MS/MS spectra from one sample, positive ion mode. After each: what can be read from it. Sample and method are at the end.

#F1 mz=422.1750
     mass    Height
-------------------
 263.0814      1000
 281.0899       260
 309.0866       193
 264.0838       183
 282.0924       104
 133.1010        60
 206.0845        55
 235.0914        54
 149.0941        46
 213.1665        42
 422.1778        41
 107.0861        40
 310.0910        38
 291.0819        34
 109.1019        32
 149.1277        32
Ion C23H24N3O5+, likely [M+H]+ of C23H23N3O5; structure open. It comes off at 5.0 min.
Possible structures for C23H23N3O5 [M+H]+ (probability): CC(C)CC(NC(=O)c1cc2c([nH]c3ccccc32)c(-c2ccc(CO)o2)n1)C(=O)O (in silico), p=11%; CCC(C)C(NC(=O)c1cc2c([nH]c3ccccc32)c(-c2ccc(CO)o2)n1)C(=O)O (in silico), p=8%; other, p=81%
Peaks: 133.1010 = C10H13+; 263.0814 = C16H11N2O2+; 309.0866 = C17H13N2O4+

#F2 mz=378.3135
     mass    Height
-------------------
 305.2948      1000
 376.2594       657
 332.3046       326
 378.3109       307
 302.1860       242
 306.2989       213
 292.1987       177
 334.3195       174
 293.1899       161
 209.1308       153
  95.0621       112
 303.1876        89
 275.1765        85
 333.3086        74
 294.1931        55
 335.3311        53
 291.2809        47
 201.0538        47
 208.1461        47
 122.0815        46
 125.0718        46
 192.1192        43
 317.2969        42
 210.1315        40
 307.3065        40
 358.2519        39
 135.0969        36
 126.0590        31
Composition C22H40N3O2+; not identified further. A better scan would help confirm this. It comes off at 5.3 min.

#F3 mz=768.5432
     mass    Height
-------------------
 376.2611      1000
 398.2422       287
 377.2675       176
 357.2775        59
[2M+NH4]+ of C21H33N3O3; best candidate, uncertain: CC(C)(C)C(=O)Nc1cc(NC(=O)C(C)(C)C)cc(NC(=O)C(C)(C)C)c1. This ion alone may not settle the call. It comes off at 5.3 min.
Peaks: 376.2611 = C21H34N3O3+

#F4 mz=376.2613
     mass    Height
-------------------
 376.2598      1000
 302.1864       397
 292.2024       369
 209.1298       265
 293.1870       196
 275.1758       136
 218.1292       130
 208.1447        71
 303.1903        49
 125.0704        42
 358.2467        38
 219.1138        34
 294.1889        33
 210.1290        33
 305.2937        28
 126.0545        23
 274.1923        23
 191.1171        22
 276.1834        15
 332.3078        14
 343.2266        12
Tentatively CC(C)(C)C(=O)Nc1cc(NC(=O)C(C)(C)C)cc(NC(=O)C(C)(C)C)c1 or a related isomer (C21H33N3O3, [M+H]+). It comes off at 5.3 min.
Possible structures for C21H33N3O3 [M+H]+ (probability): CC(C)(C)C(=O)Nc1cc(NC(=O)C(C)(C)C)cc(NC(=O)C(C)(C)C)c1, p=41%; other, p=59%
Peaks: 125.0704 = C6H9N2O+; 126.0545 = C6H8NO2+; 208.1447 = C11H18N3O+; 209.1298 = C11H17N2O2+; 218.1292 = C12H16N3O+; 219.1138 = C12H15N2O2+; 274.1923 = C16H24N3O+; 275.1758 = C16H23N2O2+; 292.2024 = C16H26N3O2+; 293.1870 = C16H25N2O3+; 302.1864 = C17H24N3O2+; 376.2598 = precursor

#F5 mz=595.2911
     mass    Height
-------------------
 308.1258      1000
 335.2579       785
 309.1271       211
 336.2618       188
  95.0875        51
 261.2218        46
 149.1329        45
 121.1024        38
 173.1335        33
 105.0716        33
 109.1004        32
A weak lead: LPI 18:3, C27H47O12P, [M+H]+. It comes off at 5.3 min.
Peaks: 149.1329 = C11H17+; 261.2218 = C18H29O+; 308.1258 = C16H20O6+•; 335.2579 = C21H35O3+

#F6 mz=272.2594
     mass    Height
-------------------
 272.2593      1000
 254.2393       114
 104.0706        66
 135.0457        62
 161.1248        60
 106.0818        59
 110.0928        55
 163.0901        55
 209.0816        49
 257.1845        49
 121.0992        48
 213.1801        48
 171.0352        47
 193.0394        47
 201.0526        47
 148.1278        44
Tentative composition C16H34NO2+. It comes off at 5.0 min.

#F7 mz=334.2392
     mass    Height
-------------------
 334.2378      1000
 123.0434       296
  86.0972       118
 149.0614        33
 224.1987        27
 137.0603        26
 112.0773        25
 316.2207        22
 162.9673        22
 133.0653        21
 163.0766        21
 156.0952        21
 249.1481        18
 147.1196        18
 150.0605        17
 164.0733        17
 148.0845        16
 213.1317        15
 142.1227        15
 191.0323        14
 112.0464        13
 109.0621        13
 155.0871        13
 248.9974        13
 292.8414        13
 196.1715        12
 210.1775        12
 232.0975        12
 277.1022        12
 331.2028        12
Ion C20H32NO3+, likely [M+H]+ of C20H31NO3; structure open. A better scan would help confirm this. It comes off at 5.5 min.
Possible structures for C20H31NO3 [M+H]+ (probability): O=C(CCCCCCCCc1ccc(O)c(O)c1)N1CCCCC1 (in silico), p=19%; other, p=81%
Peaks: 86.0972 = C5H12N+; 123.0434 = C7H7O2+; 133.0653 = C9H9O+; 137.0603 = C8H9O2+; 142.1227 = C8H16NO+; 163.0766 = C10H11O2+; 249.1481 = C15H21O3+; 334.2378 = precursor

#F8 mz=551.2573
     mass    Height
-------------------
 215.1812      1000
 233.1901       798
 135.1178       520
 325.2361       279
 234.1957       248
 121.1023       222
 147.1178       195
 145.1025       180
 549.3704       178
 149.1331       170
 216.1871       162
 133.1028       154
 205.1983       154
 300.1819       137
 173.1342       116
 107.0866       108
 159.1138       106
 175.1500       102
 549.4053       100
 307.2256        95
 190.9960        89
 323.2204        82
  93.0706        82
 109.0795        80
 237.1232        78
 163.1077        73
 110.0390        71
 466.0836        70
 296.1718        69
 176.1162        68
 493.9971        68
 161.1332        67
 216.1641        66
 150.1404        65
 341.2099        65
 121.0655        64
A weak lead: SQMG 16:3, C25H42O11S, [M+H]+. It comes off at 4.9 min.
Peaks: 93.0706 = C7H9+; 107.0866 = C8H11+; 121.0655 = C8H9O+; 121.1023 = C9H13+; 135.1178 = C10H15+; 145.1025 = C11H13+; 147.1178 = C11H15+; 149.1331 = C11H17+; 161.1332 = C12H17+; 215.1812 = C16H23+; 233.1901 = C16H25O+; 341.2099 = C22H29O3+

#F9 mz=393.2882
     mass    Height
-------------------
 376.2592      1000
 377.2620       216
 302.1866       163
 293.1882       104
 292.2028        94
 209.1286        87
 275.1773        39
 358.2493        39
Tentatively CC(C)(C)C(=O)Nc1cc(NC(=O)C(C)(C)C)cc(NC(=O)C(C)(C)C)c1 or a related isomer (C21H33N3O3, [M+NH4]+). It comes off at 5.3 min.
Possible structures for C21H33N3O3 [M+NH4]+ (probability): CC(C)(C)C(=O)Nc1cc(NC(=O)C(C)(C)C)cc(NC(=O)C(C)(C)C)c1, p=39%; N-[3,5-bis(2-methylbutanoylamino)phenyl]-2-methylbutanamide, CCC(C)C(=O)Nc1cc(NC(=O)C(C)CC)cc(NC(=O)C(C)CC)c1, p=5%; other, p=56%
Peaks: 209.1286 = C11H17N2O2+; 292.2028 = C16H26N3O2+; 293.1882 = C16H25N2O3+; 302.1866 = C19H26O3+•; 376.2592 = C21H34N3O3+

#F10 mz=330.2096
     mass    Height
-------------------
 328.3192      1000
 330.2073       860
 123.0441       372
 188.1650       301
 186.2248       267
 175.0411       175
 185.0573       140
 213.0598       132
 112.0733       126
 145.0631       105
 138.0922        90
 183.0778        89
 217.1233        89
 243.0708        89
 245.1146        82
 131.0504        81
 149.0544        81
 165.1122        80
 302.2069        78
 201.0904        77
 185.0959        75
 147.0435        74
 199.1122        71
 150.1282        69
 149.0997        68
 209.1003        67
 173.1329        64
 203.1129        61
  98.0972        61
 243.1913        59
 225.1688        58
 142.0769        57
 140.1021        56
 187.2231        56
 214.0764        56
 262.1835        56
Tentative composition C20H28NO3+. A better scan would help confirm this. It comes off at 5.1 min.

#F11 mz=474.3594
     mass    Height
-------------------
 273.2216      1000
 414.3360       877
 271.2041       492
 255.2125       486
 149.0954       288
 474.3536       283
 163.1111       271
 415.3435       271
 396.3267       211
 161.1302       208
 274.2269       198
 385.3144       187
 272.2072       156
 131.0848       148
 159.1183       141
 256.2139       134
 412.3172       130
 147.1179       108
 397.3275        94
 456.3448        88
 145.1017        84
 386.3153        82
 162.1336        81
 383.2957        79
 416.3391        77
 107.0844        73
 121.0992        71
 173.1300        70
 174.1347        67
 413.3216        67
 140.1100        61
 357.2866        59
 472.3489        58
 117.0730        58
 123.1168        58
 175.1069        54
Tentative composition C29H48NO4+. A better scan would help confirm this. It comes off at 4.9 min.
Peaks: 123.1168 = C9H15+; 145.1017 = C11H13+; 147.1179 = C11H15+; 163.1111 = C11H15O+; 255.2125 = C19H27+; 273.2216 = C19H29O+; 383.2957 = C26H39O2+; 396.3267 = C27H42NO+; 414.3360 = C27H44NO2+; 415.3435 = C27H45NO2+•

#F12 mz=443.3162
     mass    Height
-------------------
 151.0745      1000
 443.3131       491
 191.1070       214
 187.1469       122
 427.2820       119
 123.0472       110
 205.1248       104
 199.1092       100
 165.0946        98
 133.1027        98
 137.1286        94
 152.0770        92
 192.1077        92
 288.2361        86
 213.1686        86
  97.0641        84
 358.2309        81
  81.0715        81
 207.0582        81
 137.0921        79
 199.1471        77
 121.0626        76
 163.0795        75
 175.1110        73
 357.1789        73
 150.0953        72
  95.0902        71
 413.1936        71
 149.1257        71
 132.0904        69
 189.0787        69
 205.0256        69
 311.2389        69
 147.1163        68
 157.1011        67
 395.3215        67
Tentative composition C28H43O4+. A better scan would help confirm this. It comes off at 5.2 min.

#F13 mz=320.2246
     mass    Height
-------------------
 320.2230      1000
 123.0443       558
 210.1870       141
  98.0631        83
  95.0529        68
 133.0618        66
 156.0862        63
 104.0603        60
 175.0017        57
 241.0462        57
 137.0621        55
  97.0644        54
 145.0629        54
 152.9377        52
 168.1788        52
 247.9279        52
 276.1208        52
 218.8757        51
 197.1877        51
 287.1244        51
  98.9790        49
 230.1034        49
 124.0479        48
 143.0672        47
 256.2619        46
Tentative composition C19H30NO3+. It comes off at 4.9 min.

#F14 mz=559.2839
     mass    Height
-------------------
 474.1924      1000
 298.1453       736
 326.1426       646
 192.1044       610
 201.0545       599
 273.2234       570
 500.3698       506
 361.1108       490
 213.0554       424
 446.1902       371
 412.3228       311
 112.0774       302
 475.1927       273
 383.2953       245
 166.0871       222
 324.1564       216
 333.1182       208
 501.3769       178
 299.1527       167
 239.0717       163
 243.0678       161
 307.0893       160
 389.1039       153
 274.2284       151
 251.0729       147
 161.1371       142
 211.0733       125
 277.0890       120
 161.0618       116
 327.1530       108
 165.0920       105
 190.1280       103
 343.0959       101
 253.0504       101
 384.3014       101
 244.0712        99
Tentative composition C33H39N2O6+. It comes off at 5.6 min.
Possible structures for C33H38N2O6 [M+H]+ (probability): O=C(C1C=CC(c2ccc3c(c2)OCO3)C(C(=O)N2CCCCC2)C1Cc1ccc2c(c1)OCO2)N1CCCCC1 (in silico), p=7%; O=C(C1C=CC(c2ccc3c(c2)OCO3)C(Cc2ccc3c(c2)OCO3)C1C(=O)N1CCCCC1)N1CCCCC1 (in silico), p=3%; other, p=90%
Peaks: 165.0920 = C10H13O2+; 166.0871 = C9H12NO2+; 201.0545 = C12H9O3+; 213.0554 = C13H9O3+; 239.0717 = C15H11O3+; 243.0678 = C17H9NO+•; 253.0504 = C15H9O4+; 273.2234 = C19H29O+; 277.0890 = C21H11N+•; 298.1453 = C18H20NO3+; 299.1527 = C18H21NO3+•; 324.1564 = C17H24O6+•; 326.1426 = C22H18N2O+•; 343.0959 = C22H15O4+; 389.1039 = C23H17O6+; 446.1902 = C31H26O3+•; 474.1924 = C28H28NO6+

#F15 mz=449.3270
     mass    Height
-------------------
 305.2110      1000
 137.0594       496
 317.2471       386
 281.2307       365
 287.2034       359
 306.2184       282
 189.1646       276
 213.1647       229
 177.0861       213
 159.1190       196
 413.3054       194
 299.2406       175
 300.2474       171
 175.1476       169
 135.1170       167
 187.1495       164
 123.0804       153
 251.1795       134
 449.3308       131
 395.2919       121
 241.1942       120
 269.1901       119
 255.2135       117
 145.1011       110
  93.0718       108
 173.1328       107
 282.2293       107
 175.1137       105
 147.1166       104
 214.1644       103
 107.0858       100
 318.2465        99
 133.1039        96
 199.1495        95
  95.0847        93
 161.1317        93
Ion C27H45O5+, likely [M+H]+ of C27H44O5; structure open. It comes off at 5.6 min.
Possible structures for C27H44O5 [M+H]+ (probability): Digitogenin, CC1CCC2(OC1)OC1C(O)C3C4CCC5CC(O)C(O)CC5(C)C4CCC3(C)C1C2C, p=18%; Agigenin, CC1CCC2(OC1)OC1CC3C4CC(O)C5CC(O)C(O)CC5(C)C4CCC3(C)C1C2C, p=14%; CC1CCC2(OC1)OC1CC3C4CCC5C(O)C(O)C(O)CC5(C)C4CCC3(C)C1C2C, p=10%; Tokorogenin, CC1CCC2(OC1)OC1CC3C4CCC5CC(O)C(O)C(O)C5(C)C4CCC3(C)C1C2C, p=7%; CC1CCC2(OC1)OC1CC(C3CCC4CC(O)CCC4(C)C3=O)C(C)(CCO)C1C2C, p=3%; other, p=48%
Peaks: 107.0858 = C8H11+; 123.0804 = C8H11O+; 135.1170 = C10H15+; 137.0594 = C8H9O2+; 145.1011 = C11H13+; 147.1166 = C11H15+; 173.1328 = C13H17+; 175.1476 = C13H19+; 187.1495 = C14H19+; 189.1646 = C14H21+; 199.1495 = C15H19+; 213.1647 = C16H21+; 241.1942 = C18H25+; 305.2110 = C19H29O3+; 306.2184 = C19H30O3+•; 317.2471 = C21H33O2+; 413.3054 = C27H41O3+; 449.3308 = precursor

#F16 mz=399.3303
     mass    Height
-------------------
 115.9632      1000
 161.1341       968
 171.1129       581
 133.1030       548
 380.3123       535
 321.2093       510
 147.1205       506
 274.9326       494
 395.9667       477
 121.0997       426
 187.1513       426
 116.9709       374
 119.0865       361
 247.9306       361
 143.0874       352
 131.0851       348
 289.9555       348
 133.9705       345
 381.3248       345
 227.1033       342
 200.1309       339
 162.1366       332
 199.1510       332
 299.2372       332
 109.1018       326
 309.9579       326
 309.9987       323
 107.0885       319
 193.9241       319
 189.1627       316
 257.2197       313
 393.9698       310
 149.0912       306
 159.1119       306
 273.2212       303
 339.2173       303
Tentative composition C27H43O2+. A better scan would help confirm this. It comes off at 5.3 min.

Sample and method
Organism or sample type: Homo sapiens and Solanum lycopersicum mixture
Mass spectrometer: maXis
Preparation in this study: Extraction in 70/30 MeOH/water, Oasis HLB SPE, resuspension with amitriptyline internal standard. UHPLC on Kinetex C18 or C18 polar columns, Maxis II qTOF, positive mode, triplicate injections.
This injection: extract: 70/30 methanol/water, SPE Oasis HLB; material: mixture of human serum (NIST SRM 1950), human fecal extracts and tomato seedling extract; serum percent: 20
Data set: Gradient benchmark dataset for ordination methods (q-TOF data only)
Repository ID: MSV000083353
